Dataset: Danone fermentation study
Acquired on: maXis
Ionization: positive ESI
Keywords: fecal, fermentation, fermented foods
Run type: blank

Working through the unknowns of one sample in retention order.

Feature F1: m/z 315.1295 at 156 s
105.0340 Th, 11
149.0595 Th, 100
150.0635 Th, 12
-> Ranked ion formulas (unconfirmed): C12H19N4O6+ (84% of fragment height); C11H23O10+ (61% of fragment height). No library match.

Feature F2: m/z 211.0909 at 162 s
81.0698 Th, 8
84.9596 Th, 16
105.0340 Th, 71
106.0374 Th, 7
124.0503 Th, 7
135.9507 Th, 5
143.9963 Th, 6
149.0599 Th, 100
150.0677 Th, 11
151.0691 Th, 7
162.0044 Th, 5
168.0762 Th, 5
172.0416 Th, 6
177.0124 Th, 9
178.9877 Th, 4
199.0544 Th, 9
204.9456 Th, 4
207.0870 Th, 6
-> By mass alone: 81.0698 C6H9+. Formula: undetermined. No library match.

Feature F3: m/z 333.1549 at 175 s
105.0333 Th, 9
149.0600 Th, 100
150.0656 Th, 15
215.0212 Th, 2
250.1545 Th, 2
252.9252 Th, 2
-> Ranked ion formulas (unconfirmed): C16H21N4O4+ (58% of fragment height). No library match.

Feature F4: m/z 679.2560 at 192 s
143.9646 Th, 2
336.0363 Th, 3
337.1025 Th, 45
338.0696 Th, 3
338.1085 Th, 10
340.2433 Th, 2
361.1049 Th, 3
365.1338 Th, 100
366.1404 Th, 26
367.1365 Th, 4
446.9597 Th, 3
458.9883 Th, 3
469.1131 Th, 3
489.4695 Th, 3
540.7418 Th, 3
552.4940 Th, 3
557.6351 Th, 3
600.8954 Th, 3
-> Ranked ion formulas (unconfirmed): C28H43N2O17+ (65% of fragment height). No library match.

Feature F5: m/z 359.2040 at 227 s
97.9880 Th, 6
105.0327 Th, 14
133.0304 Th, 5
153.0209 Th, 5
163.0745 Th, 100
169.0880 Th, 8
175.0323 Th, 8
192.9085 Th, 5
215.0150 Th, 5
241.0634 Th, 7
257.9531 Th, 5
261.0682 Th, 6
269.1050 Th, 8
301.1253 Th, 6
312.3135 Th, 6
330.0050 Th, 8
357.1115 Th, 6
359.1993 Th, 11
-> Formula: undetermined. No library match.

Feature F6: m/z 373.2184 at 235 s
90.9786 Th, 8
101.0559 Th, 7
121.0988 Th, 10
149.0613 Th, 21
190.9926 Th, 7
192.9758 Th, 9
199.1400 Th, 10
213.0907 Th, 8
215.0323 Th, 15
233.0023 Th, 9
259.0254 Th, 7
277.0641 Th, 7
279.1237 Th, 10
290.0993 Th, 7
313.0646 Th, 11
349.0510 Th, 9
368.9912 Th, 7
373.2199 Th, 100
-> Ion formula probably C20H31F2O4+. This ion alone may not settle the call.

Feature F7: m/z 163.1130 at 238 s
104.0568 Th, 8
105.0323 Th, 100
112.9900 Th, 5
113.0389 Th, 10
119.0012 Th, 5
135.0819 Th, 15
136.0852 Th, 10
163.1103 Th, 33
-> Losses from the precursor: C2H4 to 135.0819. Formula: undetermined. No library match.

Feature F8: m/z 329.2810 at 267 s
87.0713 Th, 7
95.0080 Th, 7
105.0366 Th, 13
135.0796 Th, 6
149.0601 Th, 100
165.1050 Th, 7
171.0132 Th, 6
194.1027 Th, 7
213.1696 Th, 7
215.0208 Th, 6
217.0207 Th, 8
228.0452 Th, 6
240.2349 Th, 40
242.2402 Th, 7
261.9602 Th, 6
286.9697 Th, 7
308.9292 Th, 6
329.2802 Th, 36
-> Ion formula probably C18H37N2O3+. A better scan would help confirm this.
Peak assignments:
135.0796: C9H11O+ (C9H26N2O2 lost)
149.0601: C9H9O2+ (C9H28N2O lost)

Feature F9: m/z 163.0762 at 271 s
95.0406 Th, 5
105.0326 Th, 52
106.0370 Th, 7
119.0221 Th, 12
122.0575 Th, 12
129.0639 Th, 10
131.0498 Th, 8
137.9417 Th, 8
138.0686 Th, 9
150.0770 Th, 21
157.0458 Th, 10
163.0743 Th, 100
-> Ion formula probably C10H11O2+. A better scan would help confirm this.

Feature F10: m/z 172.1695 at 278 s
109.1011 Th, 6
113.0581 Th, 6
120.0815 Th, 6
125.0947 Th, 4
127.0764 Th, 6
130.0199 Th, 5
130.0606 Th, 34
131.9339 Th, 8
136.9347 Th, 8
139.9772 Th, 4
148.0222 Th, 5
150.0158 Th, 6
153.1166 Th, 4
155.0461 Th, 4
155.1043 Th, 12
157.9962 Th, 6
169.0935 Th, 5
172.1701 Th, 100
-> Ion formula probably C10H22NO+.

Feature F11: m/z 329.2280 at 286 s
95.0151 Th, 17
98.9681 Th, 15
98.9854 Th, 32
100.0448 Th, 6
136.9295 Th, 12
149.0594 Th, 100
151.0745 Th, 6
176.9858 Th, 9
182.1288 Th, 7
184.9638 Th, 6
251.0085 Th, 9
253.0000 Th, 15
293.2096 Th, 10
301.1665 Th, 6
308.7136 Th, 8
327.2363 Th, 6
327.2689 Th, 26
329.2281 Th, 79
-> Formula: undetermined. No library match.

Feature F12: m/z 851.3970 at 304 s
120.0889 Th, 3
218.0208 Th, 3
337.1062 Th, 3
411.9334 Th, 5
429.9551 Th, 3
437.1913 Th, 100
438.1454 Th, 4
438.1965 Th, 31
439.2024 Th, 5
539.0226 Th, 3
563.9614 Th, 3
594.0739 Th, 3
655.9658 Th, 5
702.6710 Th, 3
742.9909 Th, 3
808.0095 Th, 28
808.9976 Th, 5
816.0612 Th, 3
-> Ion formula probably C48H60NaO12+.

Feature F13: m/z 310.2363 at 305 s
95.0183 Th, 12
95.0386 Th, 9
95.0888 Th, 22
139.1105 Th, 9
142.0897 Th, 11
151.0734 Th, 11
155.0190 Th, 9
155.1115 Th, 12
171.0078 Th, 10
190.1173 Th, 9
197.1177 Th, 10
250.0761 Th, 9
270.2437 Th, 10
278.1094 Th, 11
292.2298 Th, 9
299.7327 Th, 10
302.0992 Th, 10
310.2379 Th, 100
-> Formula: undetermined. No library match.

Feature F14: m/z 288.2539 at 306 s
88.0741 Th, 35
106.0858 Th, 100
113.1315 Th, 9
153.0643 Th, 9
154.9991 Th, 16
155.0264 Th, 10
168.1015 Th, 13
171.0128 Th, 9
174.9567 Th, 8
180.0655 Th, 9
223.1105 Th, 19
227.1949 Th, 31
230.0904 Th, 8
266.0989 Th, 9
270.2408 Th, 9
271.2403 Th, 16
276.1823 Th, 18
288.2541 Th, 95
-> Tentatively Lauryl diethanolamide, CCCCCCCCCCCC(=O)N(CCO)CCO or a related isomer (C16H33NO3, [M+H]+).

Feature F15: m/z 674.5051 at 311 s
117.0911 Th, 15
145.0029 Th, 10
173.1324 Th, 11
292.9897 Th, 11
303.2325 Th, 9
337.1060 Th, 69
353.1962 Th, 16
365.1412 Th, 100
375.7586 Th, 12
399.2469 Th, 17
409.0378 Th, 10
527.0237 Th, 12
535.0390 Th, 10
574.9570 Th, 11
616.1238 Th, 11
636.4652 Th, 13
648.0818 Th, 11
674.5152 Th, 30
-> Ion formula probably C33H72NO12+. This ion alone may not settle the call.

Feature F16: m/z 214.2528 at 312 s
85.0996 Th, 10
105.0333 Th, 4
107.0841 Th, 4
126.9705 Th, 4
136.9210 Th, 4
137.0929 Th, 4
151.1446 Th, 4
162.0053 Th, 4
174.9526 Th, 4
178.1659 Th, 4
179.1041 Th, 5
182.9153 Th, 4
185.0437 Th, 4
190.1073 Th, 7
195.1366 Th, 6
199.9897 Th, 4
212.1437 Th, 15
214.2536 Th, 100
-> Ion formula probably C14H32N+.

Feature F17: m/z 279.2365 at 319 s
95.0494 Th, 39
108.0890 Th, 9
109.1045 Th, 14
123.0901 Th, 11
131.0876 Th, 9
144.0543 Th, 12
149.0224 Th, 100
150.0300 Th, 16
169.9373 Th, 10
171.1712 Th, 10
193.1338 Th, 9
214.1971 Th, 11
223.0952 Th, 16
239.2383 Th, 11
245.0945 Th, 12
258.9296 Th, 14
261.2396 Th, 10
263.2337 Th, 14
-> Formula: undetermined. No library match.

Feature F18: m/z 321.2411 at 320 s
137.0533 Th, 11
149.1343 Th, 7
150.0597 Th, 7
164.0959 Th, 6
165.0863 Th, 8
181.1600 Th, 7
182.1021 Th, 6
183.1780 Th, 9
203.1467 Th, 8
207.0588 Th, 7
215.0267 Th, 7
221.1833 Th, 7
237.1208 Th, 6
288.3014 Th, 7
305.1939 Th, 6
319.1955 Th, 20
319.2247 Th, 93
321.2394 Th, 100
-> The ion is C18H34NaO3+. This ion alone may not settle the call.

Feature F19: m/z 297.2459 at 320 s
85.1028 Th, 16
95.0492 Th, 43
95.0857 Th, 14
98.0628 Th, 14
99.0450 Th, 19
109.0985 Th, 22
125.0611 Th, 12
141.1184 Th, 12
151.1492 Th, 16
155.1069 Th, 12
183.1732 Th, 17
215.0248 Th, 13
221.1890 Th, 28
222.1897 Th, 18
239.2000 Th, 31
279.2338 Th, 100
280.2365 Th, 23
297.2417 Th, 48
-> By mass alone: 95.0857 C7H11+, 95.0492 C6H7O+. Formula: undetermined. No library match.

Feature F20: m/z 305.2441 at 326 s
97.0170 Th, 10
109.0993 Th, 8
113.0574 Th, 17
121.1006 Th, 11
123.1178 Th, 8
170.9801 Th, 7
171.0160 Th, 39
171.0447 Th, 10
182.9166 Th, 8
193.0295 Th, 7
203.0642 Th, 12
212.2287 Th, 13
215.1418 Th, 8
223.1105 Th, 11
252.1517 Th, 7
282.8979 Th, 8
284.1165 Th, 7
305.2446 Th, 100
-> Ion formula probably C18H34NaO2+. This ion alone may not settle the call.

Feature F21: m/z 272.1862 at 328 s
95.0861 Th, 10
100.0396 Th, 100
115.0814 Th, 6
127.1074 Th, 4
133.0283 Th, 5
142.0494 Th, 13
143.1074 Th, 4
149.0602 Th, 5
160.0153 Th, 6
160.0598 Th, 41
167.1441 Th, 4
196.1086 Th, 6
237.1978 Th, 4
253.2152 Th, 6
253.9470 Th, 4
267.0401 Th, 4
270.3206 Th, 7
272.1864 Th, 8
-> C14H26NO4+; most likely C14H25NO4 as [M+H]+. No structure assigned.
Peak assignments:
95.0861: C7H11+ (C7H15NO4 lost)
100.0396: C4H6NO2+ (C10H20O2 lost)
133.0283: C8H5O2+ (C6H21NO2 lost)
142.0494: C6H8NO3+ (C8H18O lost)
143.1074: C8H15O2+ (C6H11NO2 lost)
149.0602: C9H9O2+ (C5H17NO2 lost)
160.0598: C6H10NO4+ (C8H16 lost)
272.1864: precursor

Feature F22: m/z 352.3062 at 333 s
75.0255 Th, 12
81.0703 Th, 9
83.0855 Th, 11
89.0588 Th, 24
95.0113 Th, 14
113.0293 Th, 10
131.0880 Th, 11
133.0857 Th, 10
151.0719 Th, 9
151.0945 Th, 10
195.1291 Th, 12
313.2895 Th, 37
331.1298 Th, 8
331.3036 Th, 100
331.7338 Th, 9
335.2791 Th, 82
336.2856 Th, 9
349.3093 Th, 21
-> Ion formula probably C18H42NO5+. This spectrum alone may not be enough to confirm it. Much of the strong signal is not assigned to this ion.

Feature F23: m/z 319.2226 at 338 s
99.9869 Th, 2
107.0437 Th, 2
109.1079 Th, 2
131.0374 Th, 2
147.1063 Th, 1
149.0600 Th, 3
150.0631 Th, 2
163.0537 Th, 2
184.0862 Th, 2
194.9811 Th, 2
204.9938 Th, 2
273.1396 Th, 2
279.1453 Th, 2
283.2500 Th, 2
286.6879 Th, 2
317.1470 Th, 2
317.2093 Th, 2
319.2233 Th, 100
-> Ion formula probably C18H32NaO3+. A better scan would help confirm this.

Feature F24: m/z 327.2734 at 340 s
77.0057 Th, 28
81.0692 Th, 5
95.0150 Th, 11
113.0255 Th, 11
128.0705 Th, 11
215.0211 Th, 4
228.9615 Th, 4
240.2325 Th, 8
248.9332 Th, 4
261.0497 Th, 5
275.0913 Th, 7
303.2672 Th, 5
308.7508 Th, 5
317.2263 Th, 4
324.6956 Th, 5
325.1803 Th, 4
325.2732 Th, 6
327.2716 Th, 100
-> By mass alone: 81.0692 C6H9+. Formula: undetermined. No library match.

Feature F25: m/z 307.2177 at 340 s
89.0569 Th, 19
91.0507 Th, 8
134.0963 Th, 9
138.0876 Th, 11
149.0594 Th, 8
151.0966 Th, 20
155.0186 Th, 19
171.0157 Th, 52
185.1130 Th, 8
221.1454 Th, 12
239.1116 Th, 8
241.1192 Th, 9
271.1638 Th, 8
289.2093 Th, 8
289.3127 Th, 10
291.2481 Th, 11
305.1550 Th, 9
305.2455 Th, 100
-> By mass alone: 134.0963 C9H12N+. Formula: undetermined. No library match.
